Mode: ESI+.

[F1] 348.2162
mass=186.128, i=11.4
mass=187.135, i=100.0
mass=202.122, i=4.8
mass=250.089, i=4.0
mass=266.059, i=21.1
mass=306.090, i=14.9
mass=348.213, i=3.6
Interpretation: Tentative composition C20H30NO4+. This scan alone may not settle the call. Retention 10.4 min.
Assigned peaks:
- 186.128: C13H16N+ (loss of C7H14O4)
- 187.135: C13H17N+•
- 202.122: C13H16NO+ (loss of C7H14O3)
- 348.213: C20H30NO4+ (precursor)

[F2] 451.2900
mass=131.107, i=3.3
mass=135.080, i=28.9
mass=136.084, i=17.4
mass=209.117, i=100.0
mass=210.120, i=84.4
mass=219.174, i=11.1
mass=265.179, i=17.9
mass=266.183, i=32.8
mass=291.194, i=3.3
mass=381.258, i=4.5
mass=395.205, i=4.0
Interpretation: Tentative formulas, best first: C23H39N4O5+ (score 0.10, explains 80%). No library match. Retention 10.8 min.

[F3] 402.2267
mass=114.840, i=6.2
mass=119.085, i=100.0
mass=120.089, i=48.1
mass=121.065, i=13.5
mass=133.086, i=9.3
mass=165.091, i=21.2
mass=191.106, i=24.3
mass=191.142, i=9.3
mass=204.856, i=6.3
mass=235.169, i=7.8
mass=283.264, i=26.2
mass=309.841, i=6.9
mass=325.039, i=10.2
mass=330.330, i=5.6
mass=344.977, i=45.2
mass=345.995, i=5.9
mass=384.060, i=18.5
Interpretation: Likely formula C23H28O5 ([M+NH4]+, ion C23H32NO5+). Retention 11.2 min.
Assigned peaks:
- 119.085: C9H11+
- 121.065: C8H9O+
- 165.091: C10H13O2+
- 191.106: C12H15O2+
- 191.142: C13H19O+
- 235.169: C15H23O2+ (loss of C8H9NO3)

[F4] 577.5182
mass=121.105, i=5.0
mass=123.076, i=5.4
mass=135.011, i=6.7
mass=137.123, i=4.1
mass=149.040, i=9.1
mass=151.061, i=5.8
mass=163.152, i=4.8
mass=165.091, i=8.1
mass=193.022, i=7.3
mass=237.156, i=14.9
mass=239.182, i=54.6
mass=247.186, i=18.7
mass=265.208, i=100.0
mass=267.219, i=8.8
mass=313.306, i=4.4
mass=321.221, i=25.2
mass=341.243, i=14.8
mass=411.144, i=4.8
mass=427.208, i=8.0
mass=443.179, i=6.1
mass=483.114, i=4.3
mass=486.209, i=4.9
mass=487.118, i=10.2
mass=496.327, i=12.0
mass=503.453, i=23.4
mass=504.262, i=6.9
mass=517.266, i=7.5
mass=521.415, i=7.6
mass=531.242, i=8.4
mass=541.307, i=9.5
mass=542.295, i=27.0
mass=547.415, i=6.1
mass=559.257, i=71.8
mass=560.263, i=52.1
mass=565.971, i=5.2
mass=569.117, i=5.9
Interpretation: Ion formula C37H69O4+; adduct and structure open. This scan alone may not settle the call. Some main peaks are unassigned, so the spectrum may be mixed. Retention 10.4 min.

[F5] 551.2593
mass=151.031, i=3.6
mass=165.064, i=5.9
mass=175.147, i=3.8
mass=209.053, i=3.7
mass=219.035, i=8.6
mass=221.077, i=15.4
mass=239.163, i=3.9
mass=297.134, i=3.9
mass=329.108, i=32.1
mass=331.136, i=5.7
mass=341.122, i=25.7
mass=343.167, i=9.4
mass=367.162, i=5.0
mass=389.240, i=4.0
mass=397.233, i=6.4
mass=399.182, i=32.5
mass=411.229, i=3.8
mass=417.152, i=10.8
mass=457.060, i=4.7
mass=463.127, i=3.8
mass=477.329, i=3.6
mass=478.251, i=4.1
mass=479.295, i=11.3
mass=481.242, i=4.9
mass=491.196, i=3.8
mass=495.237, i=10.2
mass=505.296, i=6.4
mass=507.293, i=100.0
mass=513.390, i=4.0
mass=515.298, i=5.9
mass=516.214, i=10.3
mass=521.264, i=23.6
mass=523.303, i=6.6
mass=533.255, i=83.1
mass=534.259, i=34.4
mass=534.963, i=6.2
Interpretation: Tentative composition C30H40NaO8+. This scan alone may not settle the call. Retention 11.3 min.

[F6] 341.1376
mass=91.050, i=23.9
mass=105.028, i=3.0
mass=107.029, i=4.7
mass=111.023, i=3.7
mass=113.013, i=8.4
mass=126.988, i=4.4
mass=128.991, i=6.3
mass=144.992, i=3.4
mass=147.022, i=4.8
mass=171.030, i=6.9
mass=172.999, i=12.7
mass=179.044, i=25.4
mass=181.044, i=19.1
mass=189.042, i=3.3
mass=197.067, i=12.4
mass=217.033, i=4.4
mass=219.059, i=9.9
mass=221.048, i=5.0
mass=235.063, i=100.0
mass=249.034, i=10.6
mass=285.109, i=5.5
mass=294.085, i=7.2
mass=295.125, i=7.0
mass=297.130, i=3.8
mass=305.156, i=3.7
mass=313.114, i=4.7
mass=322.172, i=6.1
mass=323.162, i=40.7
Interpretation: Ion formula C20H21O5+; adduct and structure open. This scan alone may not settle the call. Some main peaks are unassigned, so the spectrum may be mixed. Retention 10.3 min.

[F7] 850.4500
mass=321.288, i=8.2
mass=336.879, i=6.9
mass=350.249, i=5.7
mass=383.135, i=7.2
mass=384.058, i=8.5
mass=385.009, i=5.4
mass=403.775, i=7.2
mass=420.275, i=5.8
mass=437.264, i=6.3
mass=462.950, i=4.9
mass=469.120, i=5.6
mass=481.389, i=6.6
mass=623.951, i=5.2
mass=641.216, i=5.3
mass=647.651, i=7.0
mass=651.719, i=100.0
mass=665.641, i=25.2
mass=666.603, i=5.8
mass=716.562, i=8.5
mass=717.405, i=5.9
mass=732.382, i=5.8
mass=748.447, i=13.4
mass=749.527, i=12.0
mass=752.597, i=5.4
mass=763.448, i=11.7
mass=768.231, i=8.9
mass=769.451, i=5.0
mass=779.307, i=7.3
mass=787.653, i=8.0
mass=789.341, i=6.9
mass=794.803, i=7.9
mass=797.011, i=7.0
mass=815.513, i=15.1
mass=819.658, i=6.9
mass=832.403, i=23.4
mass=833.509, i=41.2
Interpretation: Tentative composition C42H69NNaO15+. This scan alone may not settle the call. Some main peaks are unassigned, so the spectrum may be mixed. Retention 10.9 min.

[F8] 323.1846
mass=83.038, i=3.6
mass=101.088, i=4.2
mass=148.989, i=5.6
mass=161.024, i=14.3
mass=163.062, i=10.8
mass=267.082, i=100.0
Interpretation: Tentative composition C18H27O5+. This scan alone may not settle the call. Some main peaks are unassigned, so the spectrum may be mixed. Retention 10.7 min.

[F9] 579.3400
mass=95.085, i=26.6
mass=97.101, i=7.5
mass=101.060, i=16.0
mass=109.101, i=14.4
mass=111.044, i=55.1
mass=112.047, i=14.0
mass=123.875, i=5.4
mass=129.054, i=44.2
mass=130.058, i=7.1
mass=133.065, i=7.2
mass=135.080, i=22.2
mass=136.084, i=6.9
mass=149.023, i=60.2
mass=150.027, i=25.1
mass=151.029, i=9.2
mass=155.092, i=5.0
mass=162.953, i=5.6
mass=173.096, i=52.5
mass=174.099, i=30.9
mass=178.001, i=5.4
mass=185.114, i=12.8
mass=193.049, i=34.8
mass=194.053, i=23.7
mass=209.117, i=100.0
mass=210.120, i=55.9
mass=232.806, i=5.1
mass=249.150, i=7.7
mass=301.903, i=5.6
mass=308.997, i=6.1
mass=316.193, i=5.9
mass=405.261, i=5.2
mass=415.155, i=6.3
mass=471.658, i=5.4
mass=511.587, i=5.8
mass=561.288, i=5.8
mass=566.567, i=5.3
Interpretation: Small ions: 109.101 C8H13+, 101.060 C5H9O2+, 97.101 C7H13+, 95.085 C7H11+. No formula scored well. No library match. Retention 11.0 min.

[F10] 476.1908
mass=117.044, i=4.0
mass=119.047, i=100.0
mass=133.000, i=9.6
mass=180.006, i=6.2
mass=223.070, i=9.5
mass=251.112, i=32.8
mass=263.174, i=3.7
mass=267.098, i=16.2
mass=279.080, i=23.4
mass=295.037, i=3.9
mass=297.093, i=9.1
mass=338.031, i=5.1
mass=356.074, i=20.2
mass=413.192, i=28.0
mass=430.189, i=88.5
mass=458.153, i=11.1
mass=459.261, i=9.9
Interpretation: Tentative composition C24H30NO9+. This scan alone may not settle the call. Retention 10.3 min.

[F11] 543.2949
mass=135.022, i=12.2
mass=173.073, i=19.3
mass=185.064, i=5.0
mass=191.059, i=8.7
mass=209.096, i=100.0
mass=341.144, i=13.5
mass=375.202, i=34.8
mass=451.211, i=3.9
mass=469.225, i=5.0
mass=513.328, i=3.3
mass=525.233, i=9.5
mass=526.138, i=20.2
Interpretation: Tentative composition C31H43O8+. This scan alone may not settle the call. Retention 11.1 min.
Assigned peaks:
- 209.096: C15H13O+
- 375.202: C18H31O8+ (loss of C13H12)

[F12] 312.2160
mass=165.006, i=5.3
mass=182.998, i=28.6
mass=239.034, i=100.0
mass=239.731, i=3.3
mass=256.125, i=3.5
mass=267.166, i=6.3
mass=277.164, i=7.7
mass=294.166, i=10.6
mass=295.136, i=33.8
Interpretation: Ion formula C17H30NO4+; adduct and structure open. This scan alone may not settle the call. Some main peaks are unassigned, so the spectrum may be mixed. Retention 11.3 min.

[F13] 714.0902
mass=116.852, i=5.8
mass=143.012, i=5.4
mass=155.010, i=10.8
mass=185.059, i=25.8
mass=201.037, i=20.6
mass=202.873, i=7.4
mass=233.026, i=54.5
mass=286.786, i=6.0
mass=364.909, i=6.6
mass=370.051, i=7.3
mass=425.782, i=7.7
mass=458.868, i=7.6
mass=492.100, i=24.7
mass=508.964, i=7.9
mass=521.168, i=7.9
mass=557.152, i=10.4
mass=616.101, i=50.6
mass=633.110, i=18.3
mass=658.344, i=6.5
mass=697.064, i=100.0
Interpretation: Likely formula C36H24O9S3 ([M+NH4]+, ion C36H28NO9S3+). Retention 10.5 min.
Assigned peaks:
- 185.059: C12H9O2+
- 201.037: C12H9OS+
- 233.026: C12H9O3S+
- 697.064: C36H25O9S3+ (loss of NH3)
Chance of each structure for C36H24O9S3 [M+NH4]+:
- O=S1(=O)c2ccc(cc2)Oc2ccc(cc2)S(=O)(=O)c2ccc(cc2)Oc2ccc(cc2)S(=O)(=O)c2ccc(cc2)Oc2ccc1cc2, p=30%
- O=S(=O)(c1ccc(Oc2ccccc2)cc1)c1ccc2c(c1)S(=O)(=O)c1cc(S(=O)(=O)c3ccc(Oc4ccccc4)cc3)ccc1O2 (in silico), p=3%
- something else, p=67%

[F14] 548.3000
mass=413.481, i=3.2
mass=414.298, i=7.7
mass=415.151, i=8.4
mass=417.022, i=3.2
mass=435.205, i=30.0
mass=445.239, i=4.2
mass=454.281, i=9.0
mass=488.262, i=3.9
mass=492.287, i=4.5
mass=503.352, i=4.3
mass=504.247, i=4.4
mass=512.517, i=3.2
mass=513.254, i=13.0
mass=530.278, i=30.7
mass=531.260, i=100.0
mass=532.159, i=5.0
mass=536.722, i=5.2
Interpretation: Tentative composition C33H42NO6+. This scan alone may not settle the call. Retention 10.6 min.

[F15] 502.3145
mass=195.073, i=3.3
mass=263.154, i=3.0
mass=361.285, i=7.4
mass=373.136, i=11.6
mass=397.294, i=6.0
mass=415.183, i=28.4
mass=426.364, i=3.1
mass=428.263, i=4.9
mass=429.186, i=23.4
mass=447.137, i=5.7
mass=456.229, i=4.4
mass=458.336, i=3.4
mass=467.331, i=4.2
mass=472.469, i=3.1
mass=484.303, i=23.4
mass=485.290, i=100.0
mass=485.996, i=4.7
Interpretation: Mass differences fit NH3 to 485.290, H2O to 484.303. No formula scored well. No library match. Retention 11.0 min.

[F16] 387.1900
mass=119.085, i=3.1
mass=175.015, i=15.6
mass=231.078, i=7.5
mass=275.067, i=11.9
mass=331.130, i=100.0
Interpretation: No formula scored well. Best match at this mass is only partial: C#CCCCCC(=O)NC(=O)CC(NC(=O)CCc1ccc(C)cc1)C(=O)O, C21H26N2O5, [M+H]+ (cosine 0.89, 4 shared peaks). Retention 11.2 min.

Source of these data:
Organism: Homo sapiens
Instrument: LTQ Orbitrap Velos
Preparation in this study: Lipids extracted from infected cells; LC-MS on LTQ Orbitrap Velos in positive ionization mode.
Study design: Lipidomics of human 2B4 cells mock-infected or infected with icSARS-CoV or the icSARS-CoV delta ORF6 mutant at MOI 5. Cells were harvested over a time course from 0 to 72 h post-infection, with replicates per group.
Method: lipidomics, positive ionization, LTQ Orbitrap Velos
Treatment: mock infection
Dose: MOI 5
Strain: 2B4
Time: 72 h post-infection
Material: cells
Project: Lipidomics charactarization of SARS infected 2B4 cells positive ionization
Keywords: proteomics
Accession: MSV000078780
